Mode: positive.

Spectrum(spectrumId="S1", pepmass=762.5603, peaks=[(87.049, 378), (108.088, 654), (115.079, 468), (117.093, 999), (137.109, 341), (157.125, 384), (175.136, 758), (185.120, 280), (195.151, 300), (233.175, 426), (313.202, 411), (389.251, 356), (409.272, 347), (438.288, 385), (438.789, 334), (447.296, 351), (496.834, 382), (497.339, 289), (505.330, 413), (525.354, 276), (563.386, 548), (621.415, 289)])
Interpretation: Fragments with one fitting formula: 157.125 C9H17O2+, 137.109 C8H13N2+. Elutes at 576 s.

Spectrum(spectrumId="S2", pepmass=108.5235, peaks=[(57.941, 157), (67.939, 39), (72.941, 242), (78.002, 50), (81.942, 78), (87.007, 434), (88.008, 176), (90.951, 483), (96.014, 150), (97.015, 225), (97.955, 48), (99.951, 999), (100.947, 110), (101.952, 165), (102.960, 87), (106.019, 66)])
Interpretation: Likely inorganic or metal-containing ion. (p = 0.80). Elutes at 743 s.

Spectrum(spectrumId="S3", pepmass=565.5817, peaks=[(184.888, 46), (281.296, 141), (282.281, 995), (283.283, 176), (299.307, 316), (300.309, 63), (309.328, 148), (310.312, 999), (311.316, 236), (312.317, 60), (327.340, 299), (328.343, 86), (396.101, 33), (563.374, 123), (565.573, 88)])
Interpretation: Ranked ion formulas (unconfirmed): C35H73N4O+ (score 0.17, explains 73%). Elutes at 596 s.

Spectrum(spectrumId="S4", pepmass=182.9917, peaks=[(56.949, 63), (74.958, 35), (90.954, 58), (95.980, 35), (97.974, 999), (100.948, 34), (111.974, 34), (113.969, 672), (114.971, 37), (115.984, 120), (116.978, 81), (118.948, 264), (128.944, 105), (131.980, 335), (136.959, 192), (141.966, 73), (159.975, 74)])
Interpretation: Likely inorganic or metal-containing ion. (p = 0.80). Elutes at 752 s.

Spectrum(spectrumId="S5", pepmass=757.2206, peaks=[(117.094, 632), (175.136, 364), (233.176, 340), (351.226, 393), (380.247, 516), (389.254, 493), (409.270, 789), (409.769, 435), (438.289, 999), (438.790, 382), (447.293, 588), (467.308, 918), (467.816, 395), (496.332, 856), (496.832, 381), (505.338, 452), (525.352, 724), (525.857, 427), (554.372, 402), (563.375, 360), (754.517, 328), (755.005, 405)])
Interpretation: No annotation. Elutes at 587 s.

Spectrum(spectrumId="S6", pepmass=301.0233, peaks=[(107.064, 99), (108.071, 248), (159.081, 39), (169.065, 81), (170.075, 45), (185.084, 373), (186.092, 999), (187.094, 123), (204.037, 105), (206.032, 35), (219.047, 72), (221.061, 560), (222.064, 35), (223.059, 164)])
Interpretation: Ranked ion formulas (unconfirmed): C12H14ClN2OS2+ (score 0.20, explains 70%). Elutes at 78 s.

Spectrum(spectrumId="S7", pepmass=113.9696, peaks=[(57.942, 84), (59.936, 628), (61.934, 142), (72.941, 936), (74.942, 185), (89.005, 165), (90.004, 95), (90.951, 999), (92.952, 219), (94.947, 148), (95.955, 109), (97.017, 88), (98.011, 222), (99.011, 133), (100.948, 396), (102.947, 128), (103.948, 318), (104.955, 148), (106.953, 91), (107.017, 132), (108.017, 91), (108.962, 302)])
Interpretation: Likely inorganic or metal-containing ion. (p = 0.80). Elutes at 742 s.

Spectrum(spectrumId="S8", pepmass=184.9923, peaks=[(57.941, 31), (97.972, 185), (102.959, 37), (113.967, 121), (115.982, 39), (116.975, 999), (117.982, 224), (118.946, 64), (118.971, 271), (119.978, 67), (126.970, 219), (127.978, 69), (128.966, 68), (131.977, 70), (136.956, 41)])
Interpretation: Likely inorganic or metal-containing ion. (p = 0.80). Elutes at 742 s.

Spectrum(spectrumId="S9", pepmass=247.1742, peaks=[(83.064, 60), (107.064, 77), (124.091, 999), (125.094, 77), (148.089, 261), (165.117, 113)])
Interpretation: The ion at 124.091 would be the monomer if this is a proton-bound dimer. Ranked ion formulas (unconfirmed): C13H27O2S+ (score 0.17, explains 34%). Elutes at 732 s.

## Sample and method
MS platform: impact
Study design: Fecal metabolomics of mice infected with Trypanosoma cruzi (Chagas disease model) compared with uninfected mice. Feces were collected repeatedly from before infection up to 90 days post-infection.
Run type: blank
Method: LC-MS C18 positive ESI, maXis Impact
Repository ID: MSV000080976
